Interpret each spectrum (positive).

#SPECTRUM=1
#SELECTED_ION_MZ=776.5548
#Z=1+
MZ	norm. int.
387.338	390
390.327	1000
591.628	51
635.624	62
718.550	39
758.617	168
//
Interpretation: Tentative composition C45H79NO7P+. RT 56.0 min.

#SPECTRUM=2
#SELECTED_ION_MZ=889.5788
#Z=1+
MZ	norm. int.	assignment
95.084	65
106.913	48
111.044	70	C6H7O2+
129.054	75	C6H9O3+
146.981	582
172.823	47
183.100	100
184.072	149	C9H12O4+•
187.096	160	C9H15O4+
201.112	137	C10H17O4+
234.993	41
289.214	54	C19H29O2+
422.938	51
484.060	43
599.499	206	C39H67O4+
621.481	1000	C34H70O7P+
652.987	63
745.476	427
794.973	51
804.532	330
//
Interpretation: Tentatively the lipid PI 38:3 (C47H85O13P, [M+H]+). This scan alone may not settle the call. RT 51.6 min.

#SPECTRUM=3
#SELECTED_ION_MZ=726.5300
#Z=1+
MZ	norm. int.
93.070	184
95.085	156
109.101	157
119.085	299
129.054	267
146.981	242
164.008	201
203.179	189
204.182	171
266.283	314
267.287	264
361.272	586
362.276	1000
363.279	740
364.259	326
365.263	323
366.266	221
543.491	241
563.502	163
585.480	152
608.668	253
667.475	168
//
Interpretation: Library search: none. No confident formula. By mass alone: 119.085 C9H11+, 109.101 C8H13+, 95.085 C7H11+, 93.070 C7H9+. RT 55.3 min.

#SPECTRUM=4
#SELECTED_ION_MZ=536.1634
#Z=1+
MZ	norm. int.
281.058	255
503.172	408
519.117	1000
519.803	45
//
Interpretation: Likely siloxane background ion. This scan alone may not settle the call. RT 54.7 min.

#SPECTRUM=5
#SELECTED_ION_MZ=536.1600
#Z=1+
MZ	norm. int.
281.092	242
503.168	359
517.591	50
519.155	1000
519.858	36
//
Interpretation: Likely siloxane background ion. This scan alone may not settle the call. RT 51.8 min.

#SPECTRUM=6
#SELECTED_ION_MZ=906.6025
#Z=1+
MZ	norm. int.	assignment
106.880	28
146.981	137
150.029	30
184.073	1000	C5H15NO4P+
221.083	51
221.248	26
227.200	39
283.006	38
283.263	74	C18H35O2+
285.999	28
291.720	33
309.277	122	C20H37O2+
310.281	55
355.065	71
359.026	73
398.219	30
411.693	27
441.226	32
598.330	27
645.997	27
674.851	36
808.940	32
//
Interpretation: Tentative composition C47H89NO13P+. RT 51.5 min.

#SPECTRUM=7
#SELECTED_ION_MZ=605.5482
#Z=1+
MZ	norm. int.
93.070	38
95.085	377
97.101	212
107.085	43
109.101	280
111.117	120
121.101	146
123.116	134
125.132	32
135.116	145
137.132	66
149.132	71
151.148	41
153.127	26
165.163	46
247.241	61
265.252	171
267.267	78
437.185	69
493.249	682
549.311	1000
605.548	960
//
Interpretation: Tentative composition C39H73O4+. RT 52.8 min.

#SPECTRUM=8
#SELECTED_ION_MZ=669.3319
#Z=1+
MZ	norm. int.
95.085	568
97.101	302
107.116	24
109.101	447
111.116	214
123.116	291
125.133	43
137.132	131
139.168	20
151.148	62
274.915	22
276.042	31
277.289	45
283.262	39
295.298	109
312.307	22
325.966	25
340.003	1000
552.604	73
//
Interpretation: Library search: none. No confident formula. By mass alone: 151.148 C11H19+, 137.132 C10H17+, 123.116 C9H15+, 111.116 C8H15+, 109.101 C8H13+, 97.101 C7H13+, 95.085 C7H11+. RT 56.1 min.

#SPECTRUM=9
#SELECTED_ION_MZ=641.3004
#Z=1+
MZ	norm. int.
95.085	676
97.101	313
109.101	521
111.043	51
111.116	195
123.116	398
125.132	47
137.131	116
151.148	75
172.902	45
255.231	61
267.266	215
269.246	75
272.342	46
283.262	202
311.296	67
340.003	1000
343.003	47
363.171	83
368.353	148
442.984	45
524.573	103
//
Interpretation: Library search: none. No confident formula. By mass alone: 151.148 C11H19+, 123.116 C9H15+, 111.116 C8H15+, 109.101 C8H13+, 97.101 C7H13+, 95.085 C7H11+. RT 52.5 min.

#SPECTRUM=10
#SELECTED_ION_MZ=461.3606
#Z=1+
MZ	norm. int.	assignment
95.085	23
97.101	24
109.101	58	C8H13+
118.122	43
121.100	22
123.116	54	C9H15+
149.023	1000	C8H5O3+
167.033	25
343.375	45
365.950	20
442.441	62
443.440	30
//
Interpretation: Tentatively 1-O-decyl 2-O-(9-methyldecyl) benzene-1,2-dicarboxylate, CCCCCCCCCCOC(=O)c1ccccc1C(=O)OCCCCCCCCC(C)C or a related isomer (C29H48O4, [M+H]+). Class: Benzene and substituted derivatives. RT 55.0 min.
Chance of each structure for C29H48O4 [M+H]+: 25% 1-O-decyl 2-O-undecyl benzene-1,2-dicarboxylate, CCCCCCCCCCCOC(=O)c1ccccc1C(=O)OCCCCCCCCCC | 4% CCCCCCCCCCCCCCOC(=O)c1ccccc1C(=O)OC(C(C)C)C(C)C | 3% 2-O-heptan-2-yl 1-O-tetradecyl benzene-1,2-dicarboxylate, CCCCCCCCCCCCCCOC(=O)c1ccccc1C(=O)OC(C)CCCCC | 3% 1-O-decyl 2-O-(9-methyldecyl) benzene-1,2-dicarboxylate, CCCCCCCCCCOC(=O)c1ccccc1C(=O)OCCCCCCCCC(C)C | 65% not listed

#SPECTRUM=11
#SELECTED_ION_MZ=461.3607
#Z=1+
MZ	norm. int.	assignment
95.085	22
109.101	37
123.116	35
149.023	1000	C8H5O3+
167.033	30
//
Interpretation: Tentatively 1-O-decyl 2-O-(9-methyldecyl) benzene-1,2-dicarboxylate, CCCCCCCCCCOC(=O)c1ccccc1C(=O)OCCCCCCCCC(C)C or a related isomer (C29H48O4, [M+H]+). Class: Benzene and substituted derivatives. RT 51.9 min.
Chance of each structure for C29H48O4 [M+H]+: 25% 1-O-decyl 2-O-undecyl benzene-1,2-dicarboxylate, CCCCCCCCCCCOC(=O)c1ccccc1C(=O)OCCCCCCCCCC | 4% CCCCCCCCCCCCCCOC(=O)c1ccccc1C(=O)OC(C(C)C)C(C)C | 3% 2-O-heptan-2-yl 1-O-tetradecyl benzene-1,2-dicarboxylate, CCCCCCCCCCCCCCOC(=O)c1ccccc1C(=O)OC(C)CCCCC | 3% 1-O-decyl 2-O-(9-methyldecyl) benzene-1,2-dicarboxylate, CCCCCCCCCCOC(=O)c1ccccc1C(=O)OCCCCCCCCC(C)C | 65% not listed

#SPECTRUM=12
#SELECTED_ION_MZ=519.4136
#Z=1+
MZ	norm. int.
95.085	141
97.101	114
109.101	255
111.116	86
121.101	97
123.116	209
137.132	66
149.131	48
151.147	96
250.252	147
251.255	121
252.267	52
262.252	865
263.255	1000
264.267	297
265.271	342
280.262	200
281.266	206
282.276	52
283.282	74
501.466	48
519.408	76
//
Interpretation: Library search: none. No confident formula. By mass alone: 151.147 C11H19+, 137.132 C10H17+, 123.116 C9H15+, 121.101 C9H13+, 111.116 C8H15+, 109.101 C8H13+, 97.101 C7H13+, 95.085 C7H11+. RT 53.4 min.

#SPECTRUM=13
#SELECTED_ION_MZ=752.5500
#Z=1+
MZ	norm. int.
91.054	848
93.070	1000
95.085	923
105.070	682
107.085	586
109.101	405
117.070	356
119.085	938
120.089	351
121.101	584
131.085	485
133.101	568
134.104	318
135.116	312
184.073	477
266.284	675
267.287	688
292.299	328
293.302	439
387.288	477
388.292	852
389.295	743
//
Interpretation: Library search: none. No confident formula. By mass alone: 135.116 C10H15+, 133.101 C10H13+, 131.085 C10H11+, 121.101 C9H13+, 119.085 C9H11+, 117.070 C9H9+, 109.101 C8H13+, 107.085 C8H11+, 105.070 C8H9+, 95.085 C7H11+, 93.070 C7H9+, 91.054 C7H7+. RT 55.8 min.

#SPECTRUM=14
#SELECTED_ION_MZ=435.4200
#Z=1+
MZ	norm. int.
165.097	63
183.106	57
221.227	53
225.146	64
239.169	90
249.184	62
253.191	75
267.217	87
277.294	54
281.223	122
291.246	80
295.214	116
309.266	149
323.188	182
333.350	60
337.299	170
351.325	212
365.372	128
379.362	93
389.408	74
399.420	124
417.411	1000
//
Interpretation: Tentative composition C29H55O2+. This scan alone may not settle the call. RT 52.1 min.

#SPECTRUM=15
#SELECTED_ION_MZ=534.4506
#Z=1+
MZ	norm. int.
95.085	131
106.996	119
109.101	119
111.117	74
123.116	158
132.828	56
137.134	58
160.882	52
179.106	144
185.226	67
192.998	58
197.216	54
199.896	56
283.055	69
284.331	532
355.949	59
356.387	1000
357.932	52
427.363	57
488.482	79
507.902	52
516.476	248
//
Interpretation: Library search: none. Tentative formulas, best first: C33H60NO4+, score 0.54. Under C33H60NO4+: assigned ions: 356.387 C23H50NO+, 284.331 C19H42N+, 185.226 C13H29+, 179.106 C11H15O2+, 123.116 C9H15+, 111.117 C8H15+, 109.101 C8H13+, 95.085 C7H11+. RT 52.3 min.

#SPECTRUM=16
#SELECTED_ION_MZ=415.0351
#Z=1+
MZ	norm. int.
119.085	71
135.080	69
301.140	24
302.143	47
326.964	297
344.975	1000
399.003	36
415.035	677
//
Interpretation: Likely inorganic or metal-containing ion. RT 54.9 min.

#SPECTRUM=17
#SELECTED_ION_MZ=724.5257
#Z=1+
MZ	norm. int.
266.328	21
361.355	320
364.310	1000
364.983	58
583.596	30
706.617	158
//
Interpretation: Ion formula C41H75NO7P+; adduct and structure open. Class: Glycerophospholipids. This scan alone may not settle the call. RT 55.2 min.

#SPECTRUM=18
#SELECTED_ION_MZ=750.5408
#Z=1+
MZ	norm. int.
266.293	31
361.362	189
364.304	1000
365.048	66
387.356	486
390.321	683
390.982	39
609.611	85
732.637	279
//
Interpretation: Ion formula C43H77NO7P+; adduct and structure open. This scan alone may not settle the call. RT 55.6 min.

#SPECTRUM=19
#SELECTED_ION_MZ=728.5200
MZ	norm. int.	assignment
146.981	1000	C2H5NaO4P+
184.073	116
413.205	21
441.237	30
523.471	464
544.496	43
545.452	845
668.487	60
669.443	690	C35H67NaO8P+ loss of C3H9N
728.518	451	precursor
//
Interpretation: C38H76NNaO8P+; most likely C38H76NO8P as [M+Na]+. No structure assigned. Class: Glycerophospholipids. RT 51.5 min.

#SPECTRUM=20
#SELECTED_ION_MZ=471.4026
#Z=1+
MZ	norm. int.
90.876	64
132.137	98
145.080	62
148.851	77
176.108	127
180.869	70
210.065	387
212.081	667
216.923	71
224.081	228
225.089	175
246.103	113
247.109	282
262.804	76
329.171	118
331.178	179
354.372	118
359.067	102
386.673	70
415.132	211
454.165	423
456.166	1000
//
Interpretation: Tentative composition C28H55O5+. This scan alone may not settle the call. RT 52.7 min.

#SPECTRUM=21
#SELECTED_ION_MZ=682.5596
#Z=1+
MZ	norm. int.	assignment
252.268	117	C17H34N+
256.263	25
264.268	1000	C18H34N+
282.279	117	C18H36NO+
490.497	22
502.497	31
504.513	52	C34H66NO+
520.508	39
//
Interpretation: Tentatively the lipid HexCer 34:1;O2 (C40H77NO8, [M+H-H2O]+). RT 52.2 min.

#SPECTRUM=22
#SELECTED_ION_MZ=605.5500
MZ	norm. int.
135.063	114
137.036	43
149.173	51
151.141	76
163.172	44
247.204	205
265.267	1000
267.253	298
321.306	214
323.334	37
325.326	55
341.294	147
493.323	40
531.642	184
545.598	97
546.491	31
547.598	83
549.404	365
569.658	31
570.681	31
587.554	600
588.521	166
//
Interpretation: Tentative composition C39H73O4+. This scan alone may not settle the call. RT 54.0 min.

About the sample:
Organism: Homo sapiens
Mass spectrometer: LTQ Orbitrap Velos
Treatment: icMERS-CoV infection
Material: primary lung fibroblasts
Time: 0 h
Method: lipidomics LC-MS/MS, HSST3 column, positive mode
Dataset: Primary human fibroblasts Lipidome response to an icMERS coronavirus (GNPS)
